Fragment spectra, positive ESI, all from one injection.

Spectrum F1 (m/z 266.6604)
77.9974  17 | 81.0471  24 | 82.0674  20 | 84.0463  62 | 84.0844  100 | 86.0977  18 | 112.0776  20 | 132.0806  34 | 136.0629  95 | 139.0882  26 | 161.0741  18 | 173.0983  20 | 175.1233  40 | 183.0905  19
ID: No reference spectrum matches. Formula: undetermined. Eluted at 133 s.

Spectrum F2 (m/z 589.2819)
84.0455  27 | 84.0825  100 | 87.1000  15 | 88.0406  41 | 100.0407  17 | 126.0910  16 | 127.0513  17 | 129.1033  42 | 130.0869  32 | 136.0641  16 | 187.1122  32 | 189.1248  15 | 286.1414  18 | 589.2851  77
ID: Ion C24H41N6O11+, likely [M+H]+ of C24H40N6O11; structure open. A better scan would help confirm this. Eluted at 135 s.
Possible structures for C24H40N6O11 [M+H]+ (probability): CC(=O)NCC(=O)NC(CC(=O)O)C(=O)NC(C(=O)NC(CCC(=O)O)C(=O)NC(CCCCN)C(=O)O)C(C)C 0.29; none of these 0.71

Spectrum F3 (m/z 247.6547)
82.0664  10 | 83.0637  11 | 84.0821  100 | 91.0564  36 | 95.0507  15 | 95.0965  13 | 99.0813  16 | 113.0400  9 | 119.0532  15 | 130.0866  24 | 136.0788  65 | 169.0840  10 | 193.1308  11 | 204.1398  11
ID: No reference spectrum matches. Formula: undetermined. Eluted at 136 s.

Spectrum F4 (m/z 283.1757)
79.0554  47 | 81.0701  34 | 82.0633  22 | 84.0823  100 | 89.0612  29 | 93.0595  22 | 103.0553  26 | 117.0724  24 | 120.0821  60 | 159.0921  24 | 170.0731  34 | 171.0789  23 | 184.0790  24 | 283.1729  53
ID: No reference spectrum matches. Formula: undetermined. Fragments with one fitting formula: 120.0821 C8H10N+, 89.0612 C4H9O2+, 84.0823 C5H10N+, 79.0554 C6H7+. Eluted at 139 s.

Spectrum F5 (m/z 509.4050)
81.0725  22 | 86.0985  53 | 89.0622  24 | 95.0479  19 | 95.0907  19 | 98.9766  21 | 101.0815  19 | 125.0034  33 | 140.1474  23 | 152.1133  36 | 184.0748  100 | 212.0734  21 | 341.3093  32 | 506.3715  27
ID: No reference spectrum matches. Formula: undetermined. Fragments with one fitting formula: 86.0985 C5H12N+. Eluted at 216 s.

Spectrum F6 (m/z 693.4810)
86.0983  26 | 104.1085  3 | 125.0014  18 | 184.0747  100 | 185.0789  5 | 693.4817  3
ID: Ion formula probably C35H70N2O9P+. This ion alone may not settle the call. Eluted at 217 s.

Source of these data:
Species: Mus musculus
Acquired on: maXis
Preparation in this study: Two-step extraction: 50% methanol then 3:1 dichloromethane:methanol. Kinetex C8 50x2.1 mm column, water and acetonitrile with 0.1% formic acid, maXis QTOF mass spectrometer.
Health: uninfected control
Material: heart tissue
Study: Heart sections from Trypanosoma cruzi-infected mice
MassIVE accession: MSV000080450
